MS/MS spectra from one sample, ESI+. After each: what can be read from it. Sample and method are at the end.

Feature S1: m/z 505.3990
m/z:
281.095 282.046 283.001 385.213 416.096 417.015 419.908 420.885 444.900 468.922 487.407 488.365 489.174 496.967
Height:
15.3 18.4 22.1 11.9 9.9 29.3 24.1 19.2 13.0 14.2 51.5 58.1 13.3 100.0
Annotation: Best ion formula, uncertain: C30H53N2O4+. A better scan would help confirm this. Much of the strong signal is not assigned to this ion. Elutes at 17.0 min.

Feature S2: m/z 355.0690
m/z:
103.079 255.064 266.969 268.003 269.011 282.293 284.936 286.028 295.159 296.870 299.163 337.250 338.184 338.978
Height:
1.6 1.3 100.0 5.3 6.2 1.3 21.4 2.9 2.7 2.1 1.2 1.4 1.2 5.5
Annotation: Reads as inorganic or metal-containing ion. A better scan would help confirm this. Elutes at 17.3 min.

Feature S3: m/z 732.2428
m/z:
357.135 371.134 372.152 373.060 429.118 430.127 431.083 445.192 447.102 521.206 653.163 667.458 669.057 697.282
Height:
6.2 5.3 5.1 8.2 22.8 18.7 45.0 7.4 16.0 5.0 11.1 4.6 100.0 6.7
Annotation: Reads as siloxane background ion. A better scan would help confirm this. Elutes at 16.4 min.

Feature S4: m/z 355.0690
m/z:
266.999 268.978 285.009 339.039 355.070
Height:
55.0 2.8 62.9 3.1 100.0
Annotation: Reads as siloxane background ion. Elutes at 17.3 min.

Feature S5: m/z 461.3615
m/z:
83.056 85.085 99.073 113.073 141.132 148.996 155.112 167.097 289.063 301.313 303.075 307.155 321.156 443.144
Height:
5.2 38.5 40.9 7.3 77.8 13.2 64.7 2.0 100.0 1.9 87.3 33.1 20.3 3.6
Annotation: Best ion formula, uncertain: C29H49O4+. A better scan would help confirm this. Much of the strong signal is not assigned to this ion. Elutes at 17.1 min.

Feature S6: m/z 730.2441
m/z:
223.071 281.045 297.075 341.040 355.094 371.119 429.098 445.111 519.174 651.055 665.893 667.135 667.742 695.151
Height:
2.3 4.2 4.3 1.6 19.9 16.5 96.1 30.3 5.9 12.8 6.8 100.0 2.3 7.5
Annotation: Reads as siloxane background ion. A better scan would help confirm this. Elutes at 16.3 min.

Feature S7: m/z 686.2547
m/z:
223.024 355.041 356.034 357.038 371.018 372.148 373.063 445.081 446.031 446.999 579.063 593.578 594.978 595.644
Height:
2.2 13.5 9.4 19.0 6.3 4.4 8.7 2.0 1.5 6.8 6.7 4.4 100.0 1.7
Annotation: Reads as siloxane background ion. A better scan would help confirm this. Elutes at 16.6 min.

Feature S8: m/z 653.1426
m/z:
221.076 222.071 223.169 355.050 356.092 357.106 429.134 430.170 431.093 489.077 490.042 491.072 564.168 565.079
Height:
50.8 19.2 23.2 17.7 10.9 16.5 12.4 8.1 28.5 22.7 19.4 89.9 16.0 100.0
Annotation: Reads as siloxane background ion. A better scan would help confirm this. Elutes at 17.4 min.

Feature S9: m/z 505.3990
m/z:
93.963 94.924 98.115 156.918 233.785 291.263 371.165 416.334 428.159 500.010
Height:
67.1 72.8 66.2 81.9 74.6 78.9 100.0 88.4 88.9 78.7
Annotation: Best ion formula, uncertain: C30H53N2O4+. A better scan would help confirm this. Elutes at 17.0 min.

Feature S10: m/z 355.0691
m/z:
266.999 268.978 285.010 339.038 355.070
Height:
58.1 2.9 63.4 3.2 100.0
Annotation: Reads as siloxane background ion. Elutes at 16.3 min.

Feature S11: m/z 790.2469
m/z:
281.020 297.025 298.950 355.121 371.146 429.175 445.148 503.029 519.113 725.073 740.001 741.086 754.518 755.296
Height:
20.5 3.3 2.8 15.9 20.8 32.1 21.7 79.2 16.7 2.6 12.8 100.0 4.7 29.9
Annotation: Reads as siloxane background ion. A better scan would help confirm this. Elutes at 17.3 min.

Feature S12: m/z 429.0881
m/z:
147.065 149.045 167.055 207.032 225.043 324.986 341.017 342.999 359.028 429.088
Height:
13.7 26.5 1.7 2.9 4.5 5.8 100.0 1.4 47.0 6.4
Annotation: Reads as siloxane background ion. Elutes at 16.5 min.

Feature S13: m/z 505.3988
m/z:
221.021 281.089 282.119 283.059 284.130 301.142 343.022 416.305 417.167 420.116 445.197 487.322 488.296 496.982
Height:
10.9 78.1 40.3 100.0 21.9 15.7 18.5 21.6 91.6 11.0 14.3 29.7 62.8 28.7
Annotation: Best ion formula, uncertain: C30H53N2O4+. A better scan would help confirm this. Much of the strong signal is not assigned to this ion. Elutes at 16.7 min.

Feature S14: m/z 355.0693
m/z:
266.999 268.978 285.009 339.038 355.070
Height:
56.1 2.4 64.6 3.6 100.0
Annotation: Reads as siloxane background ion. Elutes at 17.2 min.

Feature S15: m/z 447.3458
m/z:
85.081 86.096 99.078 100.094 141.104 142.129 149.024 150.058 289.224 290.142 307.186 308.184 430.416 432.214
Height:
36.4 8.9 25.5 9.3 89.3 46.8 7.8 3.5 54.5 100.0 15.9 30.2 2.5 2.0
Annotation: Best ion formula, uncertain: C28H47O4+. A better scan would help confirm this. Much of the strong signal is not assigned to this ion. Elutes at 17.0 min.

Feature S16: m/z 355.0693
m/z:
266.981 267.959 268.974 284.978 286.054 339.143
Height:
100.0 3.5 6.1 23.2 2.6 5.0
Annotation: Reads as inorganic or metal-containing ion. Elutes at 17.2 min.

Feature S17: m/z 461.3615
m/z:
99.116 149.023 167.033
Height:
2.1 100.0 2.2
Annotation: Tentatively 1-O-decyl 2-O-(9-methyldecyl) benzene-1,2-dicarboxylate, CCCCCCCCCCOC(=O)c1ccccc1C(=O)OCCCCCCCCC(C)C or a related isomer (C29H48O4, [M+H]+). Elutes at 16.7 min.
Candidates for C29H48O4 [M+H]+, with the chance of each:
1-O-decyl 2-O-undecyl benzene-1,2-dicarboxylate, CCCCCCCCCCCOC(=O)c1ccccc1C(=O)OCCCCCCCCCC, p=0.25
CCCCCCCCCCCCCCOC(=O)c1ccccc1C(=O)OC(C(C)C)C(C)C, p=0.04
2-O-heptan-2-yl 1-O-tetradecyl benzene-1,2-dicarboxylate, CCCCCCCCCCCCCCOC(=O)c1ccccc1C(=O)OC(C)CCCCC, p=0.03
1-O-decyl 2-O-(9-methyldecyl) benzene-1,2-dicarboxylate, CCCCCCCCCCOC(=O)c1ccccc1C(=O)OCCCCCCCCC(C)C, p=0.03
not listed, p=0.65
Peak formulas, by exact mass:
m/z 149.023 C8H5O3+

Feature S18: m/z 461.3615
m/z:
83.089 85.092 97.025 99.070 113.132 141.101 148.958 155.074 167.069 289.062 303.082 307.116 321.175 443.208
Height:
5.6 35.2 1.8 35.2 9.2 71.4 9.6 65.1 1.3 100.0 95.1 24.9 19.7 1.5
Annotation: Ion formula C29H49O4+; adduct and structure open. A better scan would help confirm this. Much of the strong signal is not assigned to this ion. Elutes at 16.9 min.

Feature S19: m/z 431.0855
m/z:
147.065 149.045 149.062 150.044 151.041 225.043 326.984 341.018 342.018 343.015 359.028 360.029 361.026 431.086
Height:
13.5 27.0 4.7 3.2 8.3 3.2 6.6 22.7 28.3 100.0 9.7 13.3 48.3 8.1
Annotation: Tentative formulas, best first: C15H19N4O9S+ (100% of fragment height). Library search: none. Elutes at 16.4 min.

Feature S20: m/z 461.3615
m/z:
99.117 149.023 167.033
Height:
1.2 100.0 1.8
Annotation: Tentatively 1-O-decyl 2-O-(9-methyldecyl) benzene-1,2-dicarboxylate, CCCCCCCCCCOC(=O)c1ccccc1C(=O)OCCCCCCCCC(C)C or a related isomer (C29H48O4, [M+H]+). Likely class: Benzene and substituted derivatives. Elutes at 16.8 min.
Candidates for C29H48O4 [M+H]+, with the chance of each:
1-O-decyl 2-O-undecyl benzene-1,2-dicarboxylate, CCCCCCCCCCCOC(=O)c1ccccc1C(=O)OCCCCCCCCCC, p=0.25
CCCCCCCCCCCCCCOC(=O)c1ccccc1C(=O)OC(C(C)C)C(C)C, p=0.04
2-O-heptan-2-yl 1-O-tetradecyl benzene-1,2-dicarboxylate, CCCCCCCCCCCCCCOC(=O)c1ccccc1C(=O)OC(C)CCCCC, p=0.03
1-O-decyl 2-O-(9-methyldecyl) benzene-1,2-dicarboxylate, CCCCCCCCCCOC(=O)c1ccccc1C(=O)OCCCCCCCCC(C)C, p=0.03
not listed, p=0.65
Peak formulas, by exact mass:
m/z 149.023 C8H5O3+

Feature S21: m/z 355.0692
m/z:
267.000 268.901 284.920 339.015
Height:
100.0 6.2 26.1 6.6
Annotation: Reads as siloxane background ion. A better scan would help confirm this. Elutes at 16.6 min.

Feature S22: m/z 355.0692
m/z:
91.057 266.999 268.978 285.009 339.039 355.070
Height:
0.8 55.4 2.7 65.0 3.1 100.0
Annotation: Reads as siloxane background ion. Elutes at 16.6 min.

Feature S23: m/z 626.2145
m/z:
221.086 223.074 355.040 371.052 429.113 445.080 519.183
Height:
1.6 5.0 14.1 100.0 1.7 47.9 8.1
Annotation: Reads as siloxane background ion. A better scan would help confirm this. Elutes at 16.4 min.

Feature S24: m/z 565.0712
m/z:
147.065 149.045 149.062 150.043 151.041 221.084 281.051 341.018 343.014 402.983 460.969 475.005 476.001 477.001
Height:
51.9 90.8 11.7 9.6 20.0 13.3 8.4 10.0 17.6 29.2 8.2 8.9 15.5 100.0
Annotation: Reads as siloxane background ion. Elutes at 17.4 min.

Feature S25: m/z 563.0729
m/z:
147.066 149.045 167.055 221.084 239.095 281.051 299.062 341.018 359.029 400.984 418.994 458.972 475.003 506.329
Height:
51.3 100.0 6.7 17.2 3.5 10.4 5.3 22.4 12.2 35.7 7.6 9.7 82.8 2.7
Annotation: Reads as siloxane background ion. Elutes at 17.0 min.

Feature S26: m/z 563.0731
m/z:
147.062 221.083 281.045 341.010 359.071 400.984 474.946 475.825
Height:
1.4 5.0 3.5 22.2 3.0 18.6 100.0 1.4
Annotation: Reads as siloxane background ion. A better scan would help confirm this. Elutes at 17.4 min.

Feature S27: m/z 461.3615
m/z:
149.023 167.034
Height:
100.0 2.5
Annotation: Tentatively 1-O-decyl 2-O-(9-methyldecyl) benzene-1,2-dicarboxylate, CCCCCCCCCCOC(=O)c1ccccc1C(=O)OCCCCCCCCC(C)C or a related isomer (C29H48O4, [M+H]+). Likely class: Benzene and substituted derivatives. Elutes at 17.1 min.
Candidates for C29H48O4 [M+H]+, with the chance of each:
1-O-decyl 2-O-undecyl benzene-1,2-dicarboxylate, CCCCCCCCCCCOC(=O)c1ccccc1C(=O)OCCCCCCCCCC, p=0.25
CCCCCCCCCCCCCCOC(=O)c1ccccc1C(=O)OC(C(C)C)C(C)C, p=0.04
2-O-heptan-2-yl 1-O-tetradecyl benzene-1,2-dicarboxylate, CCCCCCCCCCCCCCOC(=O)c1ccccc1C(=O)OC(C)CCCCC, p=0.03
1-O-decyl 2-O-(9-methyldecyl) benzene-1,2-dicarboxylate, CCCCCCCCCCOC(=O)c1ccccc1C(=O)OCCCCCCCCC(C)C, p=0.03
not listed, p=0.65
Peak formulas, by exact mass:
m/z 149.023 C8H5O3+

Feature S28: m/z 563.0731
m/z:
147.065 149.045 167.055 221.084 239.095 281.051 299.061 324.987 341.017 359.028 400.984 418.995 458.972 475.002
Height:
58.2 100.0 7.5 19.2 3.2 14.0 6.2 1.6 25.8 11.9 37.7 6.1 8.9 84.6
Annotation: Reads as siloxane background ion. Elutes at 17.4 min.

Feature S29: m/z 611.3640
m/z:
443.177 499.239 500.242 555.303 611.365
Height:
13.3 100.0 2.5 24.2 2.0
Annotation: Best ion formula, uncertain: C40H52O3P+. Elutes at 16.4 min.
Candidates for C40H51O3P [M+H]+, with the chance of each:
CC(C)(C)c1ccc(OP(Oc2ccc(-c3ccccc3)cc2)Oc2ccc(C(C)(C)C)cc2C(C)(C)C)c(C(C)(C)C)c1 (in silico), p=0.10
not listed, p=0.90
Peak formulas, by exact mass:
m/z 611.365 precursor
m/z 555.303 C36H44O3P+ loss of C4H8
m/z 499.239 C32H36O3P+
m/z 443.177 C28H28O3P+

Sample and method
MS platform: LTQ Velos ETD
Sample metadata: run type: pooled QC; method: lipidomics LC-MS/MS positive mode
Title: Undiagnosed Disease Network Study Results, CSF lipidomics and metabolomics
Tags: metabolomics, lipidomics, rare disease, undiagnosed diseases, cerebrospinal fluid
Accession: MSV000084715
